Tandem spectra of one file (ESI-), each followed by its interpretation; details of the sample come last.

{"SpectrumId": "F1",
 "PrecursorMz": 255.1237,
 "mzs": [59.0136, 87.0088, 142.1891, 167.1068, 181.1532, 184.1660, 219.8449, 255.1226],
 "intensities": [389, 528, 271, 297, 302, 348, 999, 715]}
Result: Ion formula probably C13H19O5-. The spectrum may be mixed. tR 0.7 min. Collision energy 30.

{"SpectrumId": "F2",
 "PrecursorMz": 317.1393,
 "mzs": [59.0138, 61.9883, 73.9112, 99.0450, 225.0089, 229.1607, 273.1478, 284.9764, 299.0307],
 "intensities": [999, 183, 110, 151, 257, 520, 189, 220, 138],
 "ion": ["C2H3O2-", "", "", "C5H7O2-", "", "C16H21O-", "", "", ""]}
Result: Ion formula probably C18H21O5-. This scan alone may not settle the call. Confidence 0.83. The spectrum may be mixed. tR 0.7 min. Collision energy 30.

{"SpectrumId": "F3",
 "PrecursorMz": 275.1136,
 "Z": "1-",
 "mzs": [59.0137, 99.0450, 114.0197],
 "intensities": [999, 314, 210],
 "ion": ["C2H3O2-", "C5H7O2-", ""]}
Result: The ion is C12H19O7-. This scan alone may not settle the call. Confidence 0.97. The spectrum may be mixed. tR 0.7 min. Collision energy 30.

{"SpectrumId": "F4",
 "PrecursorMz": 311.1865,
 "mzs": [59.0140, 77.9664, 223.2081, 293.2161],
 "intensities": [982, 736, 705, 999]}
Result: Ion formula probably C17H27O5-. Another ion of the same compound would help confirm this. The spectrum may be mixed. tR 0.7 min. Collision energy 30.

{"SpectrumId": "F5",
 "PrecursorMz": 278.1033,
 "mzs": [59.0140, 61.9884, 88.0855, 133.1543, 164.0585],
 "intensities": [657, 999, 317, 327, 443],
 "ion": ["C2H3O2-", "", "", "", ""]}
Result: Ion formula probably C14H16NO5-. Confidence 0.89. tR 0.7 min. Collision energy 30.

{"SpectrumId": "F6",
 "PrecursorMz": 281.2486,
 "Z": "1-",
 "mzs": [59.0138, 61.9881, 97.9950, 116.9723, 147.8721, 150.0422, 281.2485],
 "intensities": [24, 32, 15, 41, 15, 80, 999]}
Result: The ion is C18H33O2-. Another ion of the same compound would help confirm this. tR 0.7 min. Collision energy 30.

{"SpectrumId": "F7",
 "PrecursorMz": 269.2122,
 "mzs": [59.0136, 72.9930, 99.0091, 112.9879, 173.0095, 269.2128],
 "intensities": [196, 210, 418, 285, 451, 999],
 "ion": ["C2H3O2-", "C2HO3-", "C4H3O3-", "", "", "C16H29O3- (precursor)"]}
Result: Ion formula probably C16H29O3-. This scan alone may not settle the call. Confidence 0.80. The spectrum may be mixed. tR 0.7 min. Collision energy 30.

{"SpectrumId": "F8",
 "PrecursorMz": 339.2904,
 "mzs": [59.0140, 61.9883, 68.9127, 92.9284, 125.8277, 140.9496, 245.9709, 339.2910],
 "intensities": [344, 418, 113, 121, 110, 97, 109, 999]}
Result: Ion formula probably C21H39O3-. This scan alone may not settle the call. The spectrum may be mixed. tR 0.7 min. Collision energy 30.

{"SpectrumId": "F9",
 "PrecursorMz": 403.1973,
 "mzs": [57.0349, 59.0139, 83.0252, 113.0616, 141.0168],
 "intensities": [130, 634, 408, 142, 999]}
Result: The ion is C19H31O9-. This scan alone may not settle the call. Some main peaks are unassigned, so the spectrum may be mixed. tR 0.7 min. Collision energy 30.

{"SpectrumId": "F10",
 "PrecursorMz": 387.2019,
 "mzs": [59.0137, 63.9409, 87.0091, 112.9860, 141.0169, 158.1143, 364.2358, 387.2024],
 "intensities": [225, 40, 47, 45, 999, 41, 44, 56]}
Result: Ion formula probably C19H31O8-. This scan alone may not settle the call. Some main peaks are unassigned, so the spectrum may be mixed. The spectrum may be mixed. tR 0.7 min. Collision energy 30.

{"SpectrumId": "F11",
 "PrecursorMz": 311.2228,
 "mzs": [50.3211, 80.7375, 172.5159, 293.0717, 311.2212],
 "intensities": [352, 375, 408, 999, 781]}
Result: Ion formula probably C18H31O4-. This scan alone may not settle the call. Some main peaks are unassigned, so the spectrum may be mixed. The spectrum may be mixed. tR 0.7 min. Collision energy 30.

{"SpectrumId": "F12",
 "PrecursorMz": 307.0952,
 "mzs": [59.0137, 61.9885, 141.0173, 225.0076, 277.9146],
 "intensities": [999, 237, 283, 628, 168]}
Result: Ion formula probably C13H20ClO6-. Another ion of the same compound would help confirm this. Some main peaks are unassigned, so the spectrum may be mixed. The spectrum may be mixed. tR 0.7 min. Collision energy 30.

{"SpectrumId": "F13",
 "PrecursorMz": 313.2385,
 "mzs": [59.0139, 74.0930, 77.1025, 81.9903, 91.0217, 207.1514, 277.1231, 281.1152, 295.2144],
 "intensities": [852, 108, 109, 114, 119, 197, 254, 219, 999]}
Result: The ion is C18H33O4-. This scan alone may not settle the call. Some main peaks are unassigned, so the spectrum may be mixed. The spectrum may be mixed. tR 0.7 min. Collision energy 30.

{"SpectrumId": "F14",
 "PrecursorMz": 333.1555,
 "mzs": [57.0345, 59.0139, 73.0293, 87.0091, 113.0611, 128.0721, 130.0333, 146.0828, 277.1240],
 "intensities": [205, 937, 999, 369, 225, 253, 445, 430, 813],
 "ion": ["C3H5O-", "C2H3O2-", "C3H5O2-", "C3H3O3-", "C6H9O2-", "", "", "", ""]}
Result: Ion formula probably C15H25O8-. This scan alone may not settle the call. Confidence 0.80. The spectrum may be mixed. tR 0.7 min. Collision energy 30.

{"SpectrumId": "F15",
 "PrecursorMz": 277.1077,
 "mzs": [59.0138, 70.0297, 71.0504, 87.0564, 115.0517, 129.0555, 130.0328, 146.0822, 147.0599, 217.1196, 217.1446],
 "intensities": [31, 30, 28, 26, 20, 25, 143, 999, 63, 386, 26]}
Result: Ion formula probably C15H17O5-. This scan alone may not settle the call. Some main peaks are unassigned, so the spectrum may be mixed. The spectrum may be mixed. tR 0.7 min. Collision energy 30.

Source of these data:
Organism: Caenorhabditis elegans
Mass spectrometer: Thermo Orbitrap ID-X Tribrid
Preparation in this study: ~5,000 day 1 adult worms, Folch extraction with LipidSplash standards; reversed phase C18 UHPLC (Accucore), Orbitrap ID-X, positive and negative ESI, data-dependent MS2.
Genotype: wild type
Material: whole worms (day 1 adults)
Method: negative mode lipidomics, C18
Time: day 1 adult
Medium: NGM plates with OP50, 51 mM NaCl
Dataset: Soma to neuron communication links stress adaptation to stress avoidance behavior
